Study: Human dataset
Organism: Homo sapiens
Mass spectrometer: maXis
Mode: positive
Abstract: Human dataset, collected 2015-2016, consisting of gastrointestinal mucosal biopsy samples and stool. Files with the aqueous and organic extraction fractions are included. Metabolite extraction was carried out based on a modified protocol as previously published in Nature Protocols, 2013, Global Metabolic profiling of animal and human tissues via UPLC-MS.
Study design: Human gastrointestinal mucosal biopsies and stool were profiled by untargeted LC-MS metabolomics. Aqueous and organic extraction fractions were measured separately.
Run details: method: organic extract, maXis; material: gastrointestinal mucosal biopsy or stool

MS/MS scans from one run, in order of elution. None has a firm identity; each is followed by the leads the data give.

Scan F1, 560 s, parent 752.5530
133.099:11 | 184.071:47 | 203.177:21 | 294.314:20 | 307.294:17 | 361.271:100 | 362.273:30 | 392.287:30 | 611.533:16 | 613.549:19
Composition C43H79NO7P+; not identified further.

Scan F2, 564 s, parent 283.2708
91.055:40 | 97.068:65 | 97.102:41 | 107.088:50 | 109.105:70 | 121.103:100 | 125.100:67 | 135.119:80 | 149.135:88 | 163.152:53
Not annotated.

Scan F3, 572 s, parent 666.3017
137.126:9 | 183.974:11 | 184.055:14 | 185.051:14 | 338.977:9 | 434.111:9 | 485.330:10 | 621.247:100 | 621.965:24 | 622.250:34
Mass differences fit C2H7N to 621.247.

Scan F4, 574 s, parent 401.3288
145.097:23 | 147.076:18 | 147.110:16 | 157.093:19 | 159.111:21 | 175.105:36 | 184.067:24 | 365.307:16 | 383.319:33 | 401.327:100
Mass differences fit H2O to 383.319, 2 H2O to 365.307.

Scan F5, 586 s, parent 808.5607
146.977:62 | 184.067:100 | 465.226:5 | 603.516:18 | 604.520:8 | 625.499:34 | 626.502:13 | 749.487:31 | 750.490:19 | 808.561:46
Best ion formula, uncertain: C42H83NO11P+. A better scan would help confirm this.

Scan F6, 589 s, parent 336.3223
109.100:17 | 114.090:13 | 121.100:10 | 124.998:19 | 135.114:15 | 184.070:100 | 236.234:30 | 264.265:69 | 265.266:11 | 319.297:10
Mass differences fit NH3 to 319.297.

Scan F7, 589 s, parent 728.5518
184.070:32 | 307.296:10 | 337.271:100 C21H37O3+ | 338.274:20 | 339.286:76 C21H39O3+ | 340.288:25 | 390.273:11 C20H41NO4P+ | 392.290:17 C20H43NO4P+ | 393.290:12 | 591.529:13
Composition C41H79NO7P+; not identified further. A better scan would help confirm this.

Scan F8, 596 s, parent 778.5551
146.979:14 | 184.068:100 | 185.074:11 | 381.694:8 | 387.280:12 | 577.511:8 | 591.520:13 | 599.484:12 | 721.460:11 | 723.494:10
Best ion formula, uncertain: C41H81NO10P+. Much of the strong signal is not assigned to this ion.

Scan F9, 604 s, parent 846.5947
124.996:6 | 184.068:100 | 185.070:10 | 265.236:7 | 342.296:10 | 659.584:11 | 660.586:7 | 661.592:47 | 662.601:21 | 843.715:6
Best ion formula, uncertain: C49H85NO8P+. Much of the strong signal is not assigned to this ion.

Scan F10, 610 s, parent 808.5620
146.977:100 | 184.068:44 | 541.370:8 C30H53O8+ | 603.518:22 C35H71O7+ | 604.521:11 | 625.499:55 | 626.501:23 | 749.489:43 C39H74O11P+ (loss of C3H9N) | 750.492:19 | 808.561:71 precursor
Best ion formula, uncertain: C42H83NO11P+. A better scan would help confirm this.

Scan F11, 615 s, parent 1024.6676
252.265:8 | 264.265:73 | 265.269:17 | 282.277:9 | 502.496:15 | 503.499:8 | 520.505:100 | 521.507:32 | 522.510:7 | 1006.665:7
Best ion formula, uncertain: C52H98NO18+. A better scan would help confirm this. Much of the strong signal is not assigned to this ion.

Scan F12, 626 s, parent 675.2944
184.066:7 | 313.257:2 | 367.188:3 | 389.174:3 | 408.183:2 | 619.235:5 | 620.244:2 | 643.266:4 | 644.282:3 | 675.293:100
Mass differences fit CH4O to 643.266, C4H8 to 619.235.

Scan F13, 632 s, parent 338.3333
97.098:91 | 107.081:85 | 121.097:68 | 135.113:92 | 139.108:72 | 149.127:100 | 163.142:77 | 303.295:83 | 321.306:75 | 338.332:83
Mass differences fit NH3 to 321.306, H2O + NH3 to 303.295.

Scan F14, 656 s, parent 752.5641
133.100:7 C10H13+ | 184.074:100 | 185.076:12 | 361.275:38 | 362.280:12 | 363.292:5 | 392.293:15 | 611.546:5 | 613.556:6 C41H73O3+ | 614.567:5
Best ion formula, uncertain: C43H79NO7P+. A better scan would help confirm this.

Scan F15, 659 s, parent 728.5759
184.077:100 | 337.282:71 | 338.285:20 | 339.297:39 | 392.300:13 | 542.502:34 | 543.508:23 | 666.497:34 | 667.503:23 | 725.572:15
Not annotated.

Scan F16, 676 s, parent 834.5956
146.981:68 | 184.072:100 C5H15NO4P+ | 575.502:9 C37H67O4+ | 629.547:19 C41H73O4+ | 630.549:8 | 651.531:36 | 652.534:24 | 775.523:34 C45H76O8P+ (loss of C3H9N) | 776.527:20 C44H75NO8P+ (loss of C4H10) | 834.595:63 precursor
Likely formula C48H84NO8P ([M+H]+, ion C48H85NO8P+). A better scan would help confirm this.

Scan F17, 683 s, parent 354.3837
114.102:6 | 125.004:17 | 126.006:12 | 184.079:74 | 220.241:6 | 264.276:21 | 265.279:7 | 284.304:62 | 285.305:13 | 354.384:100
Unassigned.

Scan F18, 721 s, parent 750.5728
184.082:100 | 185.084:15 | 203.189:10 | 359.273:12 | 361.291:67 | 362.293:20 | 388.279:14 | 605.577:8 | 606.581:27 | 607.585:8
No confident match or formula.

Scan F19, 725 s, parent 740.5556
184.081:38 | 203.188:8 | 239.247:7 | 313.287:49 C23H37+ | 314.289:10 | 330.293:6 | 599.530:100 | 600.533:43 | 601.537:11 | 603.559:5
Likely formula C42H78NO7P ([M+H]+, ion C42H79NO7P+).

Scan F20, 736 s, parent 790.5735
125.000:5 C2H6O4P+ | 184.076:100 C12H10NO+ | 185.078:8 | 478.337:3 | 605.558:14 | 606.560:8 | 651.552:3 | 788.627:11
A weak lead: PC O-38:6;O, C46H82NO8P, [M+H-H2O]+. A better scan would help confirm this.

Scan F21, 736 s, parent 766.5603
133.104:5 | 184.077:27 | 203.183:12 | 265.259:8 | 330.287:8 | 339.298:53 | 340.301:13 | 625.536:100 C38H73O6+ | 626.539:43 | 627.544:10
Best ion formula, uncertain: C40H81NO10P+. A better scan would help confirm this.

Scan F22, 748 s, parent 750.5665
184.078:34 | 203.184:15 | 361.284:100 C20H42O3P+ | 362.288:18 | 364.271:11 C18H38NO6+ | 387.301:39 | 388.303:13 | 390.288:23 | 606.569:10 | 609.542:13 C38H73O5+
Best ion formula, uncertain: C40H81NO9P+. A better scan would help confirm this.

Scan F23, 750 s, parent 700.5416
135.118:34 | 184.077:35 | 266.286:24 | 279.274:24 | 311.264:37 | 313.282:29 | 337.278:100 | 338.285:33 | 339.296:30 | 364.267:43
No confident match or formula.

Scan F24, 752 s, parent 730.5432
184.073:100 C5H15NO4P+ | 263.235:8 C18H31O+ | 337.275:16 | 338.277:13 | 339.290:28 C21H39O3+ | 392.288:9 | 586.529:38 C35H73NO3P+ | 587.530:12 | 589.521:60 C38H69O4+ | 590.523:27
Composition C40H77NO8P+; not identified further. A better scan would help confirm this.

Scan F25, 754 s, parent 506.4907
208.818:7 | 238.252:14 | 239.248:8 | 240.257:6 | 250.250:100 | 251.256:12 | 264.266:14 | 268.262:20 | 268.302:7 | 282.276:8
Composition C33H64NO2+; not identified further. A better scan would help confirm this. Much of the strong signal is not assigned to this ion.

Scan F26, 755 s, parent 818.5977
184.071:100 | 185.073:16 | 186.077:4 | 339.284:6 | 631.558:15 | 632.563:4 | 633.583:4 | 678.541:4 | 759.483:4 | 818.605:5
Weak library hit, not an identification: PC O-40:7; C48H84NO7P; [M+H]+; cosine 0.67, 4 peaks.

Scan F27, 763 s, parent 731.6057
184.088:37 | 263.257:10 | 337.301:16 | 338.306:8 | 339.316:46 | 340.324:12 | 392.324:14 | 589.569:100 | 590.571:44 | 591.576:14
Tentative formulas, best first: C41H84N2O6P+ (score 0.20, explains 76%).

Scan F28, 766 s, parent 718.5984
109.107:8 | 123.125:7 | 184.088:65 | 239.255:13 | 265.275:8 | 308.321:12 | 575.549:37 C42H71+ | 576.552:34 C41H70N+ | 577.565:100 C42H73+ | 578.570:39
Best ion formula, uncertain: C44H80NO6+. A better scan would help confirm this.

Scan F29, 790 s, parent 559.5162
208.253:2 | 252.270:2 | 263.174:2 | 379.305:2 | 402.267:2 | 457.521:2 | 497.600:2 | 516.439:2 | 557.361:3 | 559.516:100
Best ion formula, uncertain: C34H68N2NaO2+. Another ion of the same compound would help confirm this.

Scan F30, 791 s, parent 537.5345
264.268:13 C18H34N+ | 281.294:16 C18H37N2+ | 282.278:100 C18H36NO+ | 283.282:16 | 284.290:8 | 299.306:28 C18H39N2O+ | 300.311:7 | 535.317:10 | 535.386:4 | 537.535:7 precursor
Best ion formula, uncertain: C34H69N2O2+. This spectrum alone may not be enough to confirm it.
Chance of each structure for C34H68N2O2 [M+H]+: N-[2-(hexadecanoylamino)ethyl]hexadecanamide, CCCCCCCCCCCCCCCC(=O)NCCNC(=O)CCCCCCCCCCCCCCC (42%) | not listed (58%)

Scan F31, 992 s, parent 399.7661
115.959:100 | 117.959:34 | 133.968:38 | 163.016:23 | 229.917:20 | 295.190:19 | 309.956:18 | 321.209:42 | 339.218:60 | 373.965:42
Likely inorganic or metal-containing ion. A better scan would help confirm this.

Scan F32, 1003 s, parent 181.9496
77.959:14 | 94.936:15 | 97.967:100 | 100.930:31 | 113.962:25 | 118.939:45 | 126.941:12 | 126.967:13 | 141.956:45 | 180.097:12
Likely inorganic or metal-containing ion. A better scan would help confirm this.

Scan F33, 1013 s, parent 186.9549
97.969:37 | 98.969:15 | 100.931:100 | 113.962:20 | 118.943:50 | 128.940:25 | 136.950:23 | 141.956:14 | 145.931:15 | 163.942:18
Likely inorganic or metal-containing ion. A better scan would help confirm this.
